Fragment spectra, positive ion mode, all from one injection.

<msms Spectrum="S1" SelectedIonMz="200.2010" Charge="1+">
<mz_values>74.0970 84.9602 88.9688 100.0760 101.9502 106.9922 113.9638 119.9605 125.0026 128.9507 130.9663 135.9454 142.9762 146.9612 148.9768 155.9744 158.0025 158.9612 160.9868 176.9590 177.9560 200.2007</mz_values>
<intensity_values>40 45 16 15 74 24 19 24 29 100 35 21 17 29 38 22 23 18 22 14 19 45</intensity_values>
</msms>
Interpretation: Ion C12H26NO+, likely [M+H]+ of C12H25NO; structure open. Much of the strong signal is not assigned to this ion. Eluted at 28.5 min.

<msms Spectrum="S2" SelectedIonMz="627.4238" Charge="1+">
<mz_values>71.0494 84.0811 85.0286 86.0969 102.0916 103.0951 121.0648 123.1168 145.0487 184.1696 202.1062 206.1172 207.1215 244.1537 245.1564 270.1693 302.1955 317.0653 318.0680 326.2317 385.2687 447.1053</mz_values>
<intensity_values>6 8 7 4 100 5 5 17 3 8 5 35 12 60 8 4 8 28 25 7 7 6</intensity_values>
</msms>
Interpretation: Low-mass fragments fit 123.1168 C9H15+, 102.0916 C5H12NO+, 85.0286 C4H5O2+, 84.0811 C5H10N+, 71.0494 C4H7O+. Eluted at 28.5 min.

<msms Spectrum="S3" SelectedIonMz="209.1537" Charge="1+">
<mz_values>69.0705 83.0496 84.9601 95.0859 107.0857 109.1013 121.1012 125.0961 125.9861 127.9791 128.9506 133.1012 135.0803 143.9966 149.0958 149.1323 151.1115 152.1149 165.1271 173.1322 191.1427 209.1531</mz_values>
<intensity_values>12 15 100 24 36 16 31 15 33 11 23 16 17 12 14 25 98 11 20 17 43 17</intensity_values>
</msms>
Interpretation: Ion C13H21O2+, likely [M+H]+ of C13H20O2; structure open. Estimated probability 0.77. Eluted at 28.5 min.
Peak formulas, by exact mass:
- m/z 69.0705 C5H9+ (loss of C8H12O2)
- m/z 83.0496 C5H7O+ (loss of C8H14O)
- m/z 95.0859 C7H11+ (loss of C6H10O2)
- m/z 107.0857 C8H11+ (loss of C5H10O2)
- m/z 109.1013 C8H13+ (loss of C5H8O2)
- m/z 121.1012 C9H13+ (loss of C4H8O2)
- m/z 125.0961 C8H13O+ (loss of C5H8O)
- m/z 133.1012 C10H13+ (loss of C3H8O2)
- m/z 135.0803 C9H11O+ (loss of C4H10O)
- m/z 149.0958 C10H13O+ (loss of C3H8O)
- m/z 149.1323 C11H17+ (loss of C2H4O2)
- m/z 151.1115 C10H15O+ (loss of C3H6O)
- m/z 165.1271 C11H17O+ (loss of C2H4O)
- m/z 173.1322 C13H17+ (loss of 2 H2O)
- m/z 191.1427 C13H19O+ (loss of H2O)
- m/z 209.1531 C13H21O2+ precursor
Candidates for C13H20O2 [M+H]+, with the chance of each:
- CC(=O)C=CC12OC1(C)CCCC2(C)C 0.08
- 3,3,5-trimethyl-4-[(E)-3-oxobut-1-enyl]cyclohexan-1-one, CC(=O)C=CC1C(C)CC(=O)CC1(C)C 0.06
- other 0.86

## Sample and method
Organism: Nelumbo nucifera
Mass spectrometer: Q Exactive
Study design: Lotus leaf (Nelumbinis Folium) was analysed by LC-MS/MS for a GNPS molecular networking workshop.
Material: leaf
Method: Q Exactive
Title: Workshop molecular network
Tags: Lotus leaf (Nelumbinis Folium), GNPS
